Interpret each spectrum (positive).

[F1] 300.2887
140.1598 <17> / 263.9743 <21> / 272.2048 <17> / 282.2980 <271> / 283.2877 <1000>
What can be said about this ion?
The ion is C18H38NO2+. Retention time: 21.3 min.

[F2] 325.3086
95.0849 <655> [C7H11+] / 97.1006 <492> [C7H13+] / 109.1007 <978> [C8H13+] / 111.1163 <504> [C8H15+] / 114.0908 <245> / 121.1006 <247> [C9H13+] / 123.0801 <188> [C8H11O+] / 123.1164 <1000> [C9H15+] / 135.0801 <282> / 135.1165 <258> [C10H15+] / 137.1320 <476> [C10H17+] / 149.0592 <189> / 149.1319 <386> [C11H17+] / 151.1475 <563> [C11H19+] / 163.1475 <273> [C12H19+] / 165.1632 <352> [C12H21+] / 171.1482 <195> / 177.1634 <166> [C13H21+] / 191.1789 <225> / 282.3136 <185> / 307.2620 <216> / 307.2990 <155> [C21H39O+ (H2O lost)]
Identity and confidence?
Likely formula C21H40O2 ([M+H]+, ion C21H41O2+). Retention time: 21.6 min.

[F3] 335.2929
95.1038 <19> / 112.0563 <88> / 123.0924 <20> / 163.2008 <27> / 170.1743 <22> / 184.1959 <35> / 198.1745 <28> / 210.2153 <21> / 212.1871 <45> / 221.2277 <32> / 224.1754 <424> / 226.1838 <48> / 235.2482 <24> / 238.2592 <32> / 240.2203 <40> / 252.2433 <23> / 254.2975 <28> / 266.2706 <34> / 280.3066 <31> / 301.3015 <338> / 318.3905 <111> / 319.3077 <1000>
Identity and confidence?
The ion is C22H39O2+. This scan alone may not settle the call. Some main peaks are unassigned, so the spectrum may be mixed. Retention time: 21.6 min.

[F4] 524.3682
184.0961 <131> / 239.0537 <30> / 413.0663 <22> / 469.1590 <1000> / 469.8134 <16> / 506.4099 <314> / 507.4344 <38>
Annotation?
Tentative composition C26H55NO7P+. This scan alone may not settle the call. Some main peaks are unassigned, so the spectrum may be mixed. Retention time: 21.1 min.

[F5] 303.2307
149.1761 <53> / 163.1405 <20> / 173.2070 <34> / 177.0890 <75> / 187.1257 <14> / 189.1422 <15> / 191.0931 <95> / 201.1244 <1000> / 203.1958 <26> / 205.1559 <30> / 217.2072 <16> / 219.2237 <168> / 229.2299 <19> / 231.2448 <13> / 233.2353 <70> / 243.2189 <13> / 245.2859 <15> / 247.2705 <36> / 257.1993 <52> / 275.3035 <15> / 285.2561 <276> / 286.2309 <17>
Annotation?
The ion is C20H31O2+. This scan alone may not settle the call. Retention time: 21.3 min.

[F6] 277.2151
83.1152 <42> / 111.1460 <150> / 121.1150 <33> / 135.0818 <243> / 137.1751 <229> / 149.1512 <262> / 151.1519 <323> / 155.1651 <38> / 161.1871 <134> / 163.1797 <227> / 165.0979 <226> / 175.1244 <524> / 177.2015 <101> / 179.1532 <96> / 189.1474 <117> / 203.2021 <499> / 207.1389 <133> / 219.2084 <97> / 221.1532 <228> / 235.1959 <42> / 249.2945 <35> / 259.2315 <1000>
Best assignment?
The ion is C18H29O2+. This scan alone may not settle the call. Some main peaks are unassigned, so the spectrum may be mixed. Retention time: 20.5 min.

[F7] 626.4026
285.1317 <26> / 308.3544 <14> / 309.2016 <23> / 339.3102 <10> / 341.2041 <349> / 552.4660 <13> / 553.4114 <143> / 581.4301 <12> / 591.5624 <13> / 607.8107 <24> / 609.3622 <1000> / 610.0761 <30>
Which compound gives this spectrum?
The ion is C37H56NO7+. This scan alone may not settle the call. Retention time: 20.8 min.

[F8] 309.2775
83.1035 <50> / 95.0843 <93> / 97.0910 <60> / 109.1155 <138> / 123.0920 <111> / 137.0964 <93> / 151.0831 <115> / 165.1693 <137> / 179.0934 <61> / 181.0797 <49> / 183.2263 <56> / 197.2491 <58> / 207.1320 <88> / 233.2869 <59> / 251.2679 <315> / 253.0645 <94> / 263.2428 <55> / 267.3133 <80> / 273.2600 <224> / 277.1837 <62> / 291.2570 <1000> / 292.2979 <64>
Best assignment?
Tentative composition C20H37O2+. Some main peaks are unassigned, so the spectrum may be mixed. Retention time: 20.7 min.

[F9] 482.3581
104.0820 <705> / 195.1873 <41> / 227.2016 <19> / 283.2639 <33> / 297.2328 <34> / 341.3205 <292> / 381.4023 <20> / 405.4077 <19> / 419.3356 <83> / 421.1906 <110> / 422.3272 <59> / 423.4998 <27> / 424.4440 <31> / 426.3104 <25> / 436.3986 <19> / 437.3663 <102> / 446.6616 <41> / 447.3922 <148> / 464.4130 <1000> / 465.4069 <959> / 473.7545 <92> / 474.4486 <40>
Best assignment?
The ion is C24H53NO6P+. This scan alone may not settle the call. Some main peaks are unassigned, so the spectrum may be mixed. Retention time: 21.5 min.

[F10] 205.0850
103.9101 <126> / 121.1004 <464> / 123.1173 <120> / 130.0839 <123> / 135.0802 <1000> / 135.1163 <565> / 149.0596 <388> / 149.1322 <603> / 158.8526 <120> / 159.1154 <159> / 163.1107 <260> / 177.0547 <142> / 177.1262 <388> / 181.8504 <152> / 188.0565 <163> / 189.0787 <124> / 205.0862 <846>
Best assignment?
The ion is C12H13O3+. This scan alone may not settle the call. Retention time: 21.4 min.

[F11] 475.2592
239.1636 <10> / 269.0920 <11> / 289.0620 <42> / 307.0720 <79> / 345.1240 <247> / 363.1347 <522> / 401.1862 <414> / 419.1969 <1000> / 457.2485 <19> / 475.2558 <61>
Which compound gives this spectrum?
Losses from the precursor: C4H8 to 419.1969. Formula candidates: C27H40O5P+ 0.42. Retention time: 21.1 min.

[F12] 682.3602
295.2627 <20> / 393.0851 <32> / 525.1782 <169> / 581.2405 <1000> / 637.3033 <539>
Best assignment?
Losses from the precursor: C2H7N to 637.3033. Formula candidates: C31H56NO15+ 0.47. Retention time: 20.9 min.

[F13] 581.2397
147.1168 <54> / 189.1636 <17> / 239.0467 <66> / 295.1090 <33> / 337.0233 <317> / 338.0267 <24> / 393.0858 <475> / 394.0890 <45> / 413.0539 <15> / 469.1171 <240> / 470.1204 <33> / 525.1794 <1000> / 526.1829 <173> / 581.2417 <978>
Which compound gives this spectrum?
Losses from the precursor: C4H8 to 525.1794. Small ions: 147.1168 C11H15+. Retention time: 21.0 min.

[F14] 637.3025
147.1163 <12> / 239.0459 <13> / 337.0227 <63> [C11H15O8P2+] / 393.0851 <151> [C15H23O8P2+] / 469.1162 <42> [C21H27O8P2+] / 525.1787 <373> [C25H35O8P2+] / 581.2408 <1000> [C29H43O8P2+ (C4H8 lost)] / 637.3038 <124> [C33H51O8P2+ precursor]
Which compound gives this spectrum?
Tentative composition C33H51O8P2+. This ion alone may not settle the call. Retention time: 20.6 min.

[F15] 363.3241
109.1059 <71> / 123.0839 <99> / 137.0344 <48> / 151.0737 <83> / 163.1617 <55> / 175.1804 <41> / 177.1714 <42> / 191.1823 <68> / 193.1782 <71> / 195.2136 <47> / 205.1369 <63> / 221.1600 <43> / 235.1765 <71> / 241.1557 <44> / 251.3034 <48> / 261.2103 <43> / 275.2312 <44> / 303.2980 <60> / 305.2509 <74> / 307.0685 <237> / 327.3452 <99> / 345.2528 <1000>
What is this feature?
Tentative composition C24H43O2+. This scan alone may not settle the call. Some main peaks are unassigned, so the spectrum may be mixed. Retention time: 20.8 min.

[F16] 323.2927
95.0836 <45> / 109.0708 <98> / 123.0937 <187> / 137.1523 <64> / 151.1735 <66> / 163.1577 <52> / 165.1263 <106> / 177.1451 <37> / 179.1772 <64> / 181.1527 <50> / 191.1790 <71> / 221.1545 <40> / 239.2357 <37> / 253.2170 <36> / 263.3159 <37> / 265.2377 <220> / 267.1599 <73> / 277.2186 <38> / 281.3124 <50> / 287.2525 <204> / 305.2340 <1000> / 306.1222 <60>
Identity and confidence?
Tentative composition C21H39O2+. This scan alone may not settle the call. Some main peaks are unassigned, so the spectrum may be mixed. Retention time: 21.6 min.

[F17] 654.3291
101.0475 <63> / 111.0229 <54> / 190.8213 <67> / 278.9276 <68> / 283.2080 <70> / 305.0446 <67> / 340.0066 <66> / 346.3080 <84> [C23H40NO+] / 370.1848 <134> / 455.1184 <71> / 516.4195 <63> / 525.1728 <316> / 551.7938 <71> / 581.2418 <1000> [C29H43O8P2+ (C4H11N lost)] / 598.2405 <328> / 603.3301 <65> / 637.3024 <363> [C33H51O8P2+ (NH3 lost)]
Identity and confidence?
Tentative composition C33H54NO8P2+. Retention time: 20.8 min.
Chance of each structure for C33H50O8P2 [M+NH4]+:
- CC(C)(C)c1ccc(OP2(=O)OCC3(CO2)COP(=O)(Oc2ccc(C(C)(C)C)cc2C(C)(C)C)OC3)c(C(C)(C)C)c1: 0.32
- something else: 0.68

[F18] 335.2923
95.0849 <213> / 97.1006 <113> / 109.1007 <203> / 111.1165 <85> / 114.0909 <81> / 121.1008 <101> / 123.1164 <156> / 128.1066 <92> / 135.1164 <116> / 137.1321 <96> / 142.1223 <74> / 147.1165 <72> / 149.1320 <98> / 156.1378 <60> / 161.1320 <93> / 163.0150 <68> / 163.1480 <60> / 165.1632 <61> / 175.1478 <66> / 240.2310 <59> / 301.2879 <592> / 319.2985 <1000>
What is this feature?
Likely formula C22H38O2 ([M+H]+, ion C22H39O2+). Retention time: 20.5 min.

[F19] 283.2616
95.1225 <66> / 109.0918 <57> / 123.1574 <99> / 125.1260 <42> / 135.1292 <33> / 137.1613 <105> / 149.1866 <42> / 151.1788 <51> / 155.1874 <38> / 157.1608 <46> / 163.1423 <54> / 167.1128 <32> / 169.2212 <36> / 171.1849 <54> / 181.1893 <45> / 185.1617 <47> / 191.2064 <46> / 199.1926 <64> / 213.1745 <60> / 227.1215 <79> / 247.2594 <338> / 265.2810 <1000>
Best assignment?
Tentative composition C18H35O2+. Some main peaks are unassigned, so the spectrum may be mixed. Retention time: 20.7 min.

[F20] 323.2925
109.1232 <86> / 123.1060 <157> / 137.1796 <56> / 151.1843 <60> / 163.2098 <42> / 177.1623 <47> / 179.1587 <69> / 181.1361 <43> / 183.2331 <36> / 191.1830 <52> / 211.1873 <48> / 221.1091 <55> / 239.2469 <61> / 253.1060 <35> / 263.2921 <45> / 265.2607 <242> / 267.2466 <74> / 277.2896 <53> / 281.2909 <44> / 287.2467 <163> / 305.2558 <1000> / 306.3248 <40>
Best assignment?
Tentative composition C21H39O2+. This scan alone may not settle the call. Some main peaks are unassigned, so the spectrum may be mixed. Retention time: 20.5 min.

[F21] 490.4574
140.1118 <46> / 239.2165 <54> / 266.2722 <28> / 351.3341 <1000> / 352.3375 <22> / 360.2398 <11> / 377.3482 <108> / 378.3457 <582> [C21H42N6+•] / 379.4068 <20> / 416.3654 <14> / 417.3759 <18> / 429.4207 <12> / 433.2606 <16> / 434.2533 <107> / 445.3784 <14> / 455.3999 <17> / 472.3631 <110> / 473.4148 <128>
What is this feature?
Likely formula C28H55N7 ([M+H]+, ion C28H56N7+). This scan alone may not settle the call. Retention time: 21.4 min.

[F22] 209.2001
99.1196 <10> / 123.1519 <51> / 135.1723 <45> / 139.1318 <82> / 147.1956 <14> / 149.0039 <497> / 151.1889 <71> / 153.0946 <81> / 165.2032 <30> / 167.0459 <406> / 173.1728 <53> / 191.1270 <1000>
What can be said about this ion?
The ion is C13H25N2+. This scan alone may not settle the call. Some main peaks are unassigned, so the spectrum may be mixed. Retention time: 21.5 min.

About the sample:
Organism or sample type: Homo sapiens
Acquired on: LTQ Orbitrap Velos
Run details: material: primary human microvascular endothelial cells; extract: MPLEx chloroform phase (lipids); treatment: icMERS-CoV infection; method: lipidomics, positive mode, HSS T3 column, LTQ Orbitrap Velos; time: 24 h
Data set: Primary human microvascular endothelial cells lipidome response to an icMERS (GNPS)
